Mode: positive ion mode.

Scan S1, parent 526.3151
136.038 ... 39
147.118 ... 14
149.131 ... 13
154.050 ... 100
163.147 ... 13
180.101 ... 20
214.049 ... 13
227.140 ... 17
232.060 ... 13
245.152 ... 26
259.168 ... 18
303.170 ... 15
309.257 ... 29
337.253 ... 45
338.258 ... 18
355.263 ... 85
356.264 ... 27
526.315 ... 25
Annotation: No formula scored well. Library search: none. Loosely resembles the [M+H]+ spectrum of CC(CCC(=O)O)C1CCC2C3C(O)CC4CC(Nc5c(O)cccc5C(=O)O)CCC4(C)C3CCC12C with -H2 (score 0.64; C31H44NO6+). Observed at 6.5 min.

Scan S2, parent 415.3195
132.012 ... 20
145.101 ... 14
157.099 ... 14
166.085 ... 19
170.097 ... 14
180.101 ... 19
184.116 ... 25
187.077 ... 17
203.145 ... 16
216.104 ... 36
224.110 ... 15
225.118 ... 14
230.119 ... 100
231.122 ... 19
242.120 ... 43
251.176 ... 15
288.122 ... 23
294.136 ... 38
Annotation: Tentative composition C27H43O3+. A better scan would help confirm this. Some main peaks are unassigned, so the spectrum may be mixed. Observed at 6.6 min.

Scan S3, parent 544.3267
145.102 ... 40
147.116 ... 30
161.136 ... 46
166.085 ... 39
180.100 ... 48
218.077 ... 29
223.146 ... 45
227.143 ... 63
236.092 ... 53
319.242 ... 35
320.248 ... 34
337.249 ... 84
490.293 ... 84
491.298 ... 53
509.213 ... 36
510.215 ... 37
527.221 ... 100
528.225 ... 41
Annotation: Likely formula C31H45NO7 ([M+H]+, ion C31H46NO7+). Likely class: Steroids and steroid derivatives. A better scan would help confirm this. Estimated probability 0.92. Observed at 6.7 min.
Assigned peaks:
491.298 C28H43O7+ (loss of C3H3N)
490.293 C31H40NO4+ (loss of 3 H2O)
337.249 C24H33O+
319.242 C24H31+
236.092 C12H14NO4+
227.143 C16H19O+
223.146 C17H19+
180.100 C10H14NO2+
166.085 C9H12NO2+
147.116 C11H15+
145.102 C11H13+
Chance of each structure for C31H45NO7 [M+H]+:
CC(CCC(=O)Nc1ccc(O)c(C(=O)O)c1)C1CCC2C3C(O)CC4CC(O)CCC4(C)C3CC(O)C12C (in silico) (0.17)
not listed (0.83)

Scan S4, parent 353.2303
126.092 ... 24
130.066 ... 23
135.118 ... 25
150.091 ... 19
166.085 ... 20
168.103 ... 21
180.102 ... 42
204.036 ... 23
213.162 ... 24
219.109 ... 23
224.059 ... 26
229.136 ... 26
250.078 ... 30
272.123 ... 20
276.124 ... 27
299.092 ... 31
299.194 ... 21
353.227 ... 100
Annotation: Tentative composition C18H34NaO5+. This spectrum alone may not be enough to confirm it. Some main peaks are unassigned, so the spectrum may be mixed. Observed at 6.8 min.

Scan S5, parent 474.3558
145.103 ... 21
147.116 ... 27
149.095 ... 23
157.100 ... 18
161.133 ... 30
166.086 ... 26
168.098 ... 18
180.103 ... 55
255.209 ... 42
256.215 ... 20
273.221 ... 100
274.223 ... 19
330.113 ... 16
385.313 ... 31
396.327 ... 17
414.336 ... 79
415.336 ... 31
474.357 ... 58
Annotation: Tentative composition C29H48NO4+. Estimated probability 0.80. Observed at 6.8 min.
Assigned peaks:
474.357 C29H48NO4+ precursor
414.336 C27H44NO2+ (loss of C2H4O2)
396.327 C27H42NO+ (loss of C2H6O3)
385.313 C26H41O2+ (loss of C3H7NO2)
273.221 C19H29O+
255.209 C19H27+
180.103 C10H14NO2+
166.086 C9H12NO2+
161.133 C12H17+
157.100 C12H13+
149.095 C10H13O+
147.116 C11H15+
145.103 C11H13+

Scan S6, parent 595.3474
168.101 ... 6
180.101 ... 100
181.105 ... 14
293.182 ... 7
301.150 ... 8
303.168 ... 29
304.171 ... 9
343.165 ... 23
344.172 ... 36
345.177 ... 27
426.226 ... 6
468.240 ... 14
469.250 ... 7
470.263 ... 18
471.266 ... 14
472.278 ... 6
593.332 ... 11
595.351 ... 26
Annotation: Tentative composition C33H45N4O6+. The selected precursor is its M+2 isotope peak. Estimated probability 0.51. Observed at 7.1 min.

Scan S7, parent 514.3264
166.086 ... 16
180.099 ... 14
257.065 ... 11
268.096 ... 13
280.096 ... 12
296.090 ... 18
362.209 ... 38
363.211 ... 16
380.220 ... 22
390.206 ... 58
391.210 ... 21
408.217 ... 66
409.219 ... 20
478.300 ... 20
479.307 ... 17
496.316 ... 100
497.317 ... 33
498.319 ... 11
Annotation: Precursor loses H2O to 496.316, 2 H2O to 478.300. No formula scored well. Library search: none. Observed at 7.1 min.

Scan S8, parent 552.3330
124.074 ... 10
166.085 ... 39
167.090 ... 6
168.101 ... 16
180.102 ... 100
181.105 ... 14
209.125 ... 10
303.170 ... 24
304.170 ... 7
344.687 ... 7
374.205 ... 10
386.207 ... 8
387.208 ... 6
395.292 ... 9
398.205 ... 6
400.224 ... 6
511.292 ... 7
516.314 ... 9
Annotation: Tentative composition C30H50NO6S+. A better scan would help confirm this. Estimated probability 0.83. Observed at 7.1 min.
Assigned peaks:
516.314 C30H46NO4S+ (loss of 2 H2O)
395.292 C27H39O2+
304.170 C18H26NOS+
303.170 C22H23O+
180.102 C10H14NO2+
168.101 C9H14NO2+
166.085 C9H12NO2+
124.074 C7H10NO+

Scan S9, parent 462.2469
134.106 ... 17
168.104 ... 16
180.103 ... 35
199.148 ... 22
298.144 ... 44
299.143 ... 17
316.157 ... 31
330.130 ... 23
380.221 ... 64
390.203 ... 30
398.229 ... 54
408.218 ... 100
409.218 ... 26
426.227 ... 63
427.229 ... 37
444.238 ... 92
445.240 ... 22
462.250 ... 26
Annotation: Tentative composition C25H36NO7+. Estimated probability 0.80. Observed at 7.2 min.
Assigned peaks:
462.250 C25H36NO7+ precursor
444.238 C25H34NO6+ (loss of H2O)
426.227 C25H32NO5+ (loss of 2 H2O)
409.218 C22H33O7+ (loss of C3H3N)
408.218 C25H30NO4+ (loss of 3 H2O)
398.229 C24H32NO4+ (loss of CH2O2 + H2O)
390.203 C25H28NO3+ (loss of H8O4)
380.221 C24H30NO3+ (loss of CH6O4)
330.130 C18H20NO5+
316.157 C18H22NO4+
299.143 C22H19O+
298.144 C18H20NO3+
199.148 C15H19+
180.103 C10H14NO2+

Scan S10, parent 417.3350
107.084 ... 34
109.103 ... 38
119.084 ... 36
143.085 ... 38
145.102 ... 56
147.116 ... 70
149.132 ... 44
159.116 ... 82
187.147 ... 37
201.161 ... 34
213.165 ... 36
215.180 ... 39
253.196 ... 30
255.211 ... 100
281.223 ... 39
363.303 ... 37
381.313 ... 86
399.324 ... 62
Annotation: Composition C27H45O3+; not identified further. Likely class: Steroids and steroid derivatives. A better scan would help confirm this. Estimated probability 0.98. Observed at 7.2 min.
Assigned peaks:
399.324 C27H43O2+ (loss of H2O)
381.313 C27H41O+ (loss of 2 H2O)
363.303 C27H39+ (loss of 3 H2O)
255.211 C19H27+
215.180 C16H23+
213.165 C16H21+
201.161 C15H21+
187.147 C14H19+
159.116 C12H15+
149.132 C11H17+
147.116 C11H15+
145.102 C11H13+
143.085 C11H11+
119.084 C9H11+
107.084 C8H11+

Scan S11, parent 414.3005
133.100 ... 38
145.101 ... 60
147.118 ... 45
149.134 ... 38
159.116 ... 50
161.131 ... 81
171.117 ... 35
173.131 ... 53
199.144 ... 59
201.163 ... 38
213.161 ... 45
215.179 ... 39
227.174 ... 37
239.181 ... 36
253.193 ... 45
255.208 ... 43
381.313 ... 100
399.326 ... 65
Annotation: Tentative composition C26H40NO3+. Estimated probability 0.74. Observed at 7.3 min.
Assigned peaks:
255.208 C19H27+
253.193 C19H25+
239.181 C18H23+
215.179 C16H23+
213.161 C16H21+
201.163 C15H21+
173.131 C13H17+
171.117 C13H15+
161.131 C12H17+
159.116 C12H15+
149.134 C11H17+
147.118 C11H15+
145.101 C11H13+
133.100 C10H13+

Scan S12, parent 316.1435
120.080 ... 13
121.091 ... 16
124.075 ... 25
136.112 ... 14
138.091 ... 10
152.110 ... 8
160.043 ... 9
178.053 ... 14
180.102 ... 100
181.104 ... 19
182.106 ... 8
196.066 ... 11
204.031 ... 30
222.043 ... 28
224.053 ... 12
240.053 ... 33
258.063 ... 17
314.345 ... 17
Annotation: Probably not a sample metabolite as such: calcium adduct ion, CaC13H26NO5+. Estimated probability 0.51. Observed at 7.3 min.

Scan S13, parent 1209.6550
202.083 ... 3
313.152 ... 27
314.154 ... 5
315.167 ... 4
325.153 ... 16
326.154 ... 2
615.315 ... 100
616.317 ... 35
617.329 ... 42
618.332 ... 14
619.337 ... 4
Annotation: Composition C66H88N8NaO12+; not identified further. The selected precursor is its M+2 isotope peak. Observed at 7.4 min.

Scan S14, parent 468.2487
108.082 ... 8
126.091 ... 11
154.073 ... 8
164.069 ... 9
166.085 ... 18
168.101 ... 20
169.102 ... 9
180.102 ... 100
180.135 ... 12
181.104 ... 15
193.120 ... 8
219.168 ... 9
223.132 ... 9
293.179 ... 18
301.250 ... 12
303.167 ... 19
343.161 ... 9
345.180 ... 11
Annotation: By mass alone: 108.082 C7H10N+. Formula candidates: C26H34N3O5+, score 0.23. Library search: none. Observed at 7.4 min.

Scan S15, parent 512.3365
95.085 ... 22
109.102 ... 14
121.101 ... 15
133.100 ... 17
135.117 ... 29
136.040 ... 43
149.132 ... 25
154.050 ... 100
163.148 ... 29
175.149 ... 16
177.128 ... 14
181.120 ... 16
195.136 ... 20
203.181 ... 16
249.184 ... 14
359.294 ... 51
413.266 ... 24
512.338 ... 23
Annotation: [M+H]+ of C31H45NO5; probably CC(CCC(=O)O)C1CCC2C3CCC4CC(Nc5c(O)cccc5C(=O)O)CCC4(C)C3CCC12C or a near isomer. Likely class: Steroids and steroid derivatives. Estimated probability 0.76. Observed at 7.9 min.
Assigned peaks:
512.338 C31H46NO5+ precursor
413.266 C26H37O4+ (loss of C5H9NO)
359.294 C24H39O2+
249.184 C16H25O2+
203.181 C15H23+
195.136 C12H19O2+
181.120 C11H17O2+
177.128 C12H17O+
175.149 C13H19+
163.148 C12H19+
154.050 C7H8NO3+
149.132 C11H17+
136.040 C7H6NO2+
135.117 C10H15+
133.100 C10H13+
121.101 C9H13+
109.102 C8H13+
95.085 C7H11+
Chance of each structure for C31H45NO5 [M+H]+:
CC(CCC(=O)O)C1CCC2C3CCC4CC(Nc5c(O)cccc5C(=O)O)CCC4(C)C3CCC12C (0.25)
CC(CCC(=O)O)C1CCC2C3CCC4CC(Nc5cc(C(=O)O)ccc5O)CCC4(C)C3CCC12C (0.07)
not listed (0.68)

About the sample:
Listed for the study as a whole: Homo sapiens, Rattus norvegicus
Acquired on: maXis
Preparation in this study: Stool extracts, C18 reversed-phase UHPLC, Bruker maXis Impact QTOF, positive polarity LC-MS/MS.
Material: stool
Method: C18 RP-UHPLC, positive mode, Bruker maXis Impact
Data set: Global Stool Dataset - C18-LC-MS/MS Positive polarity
Keywords: Stool
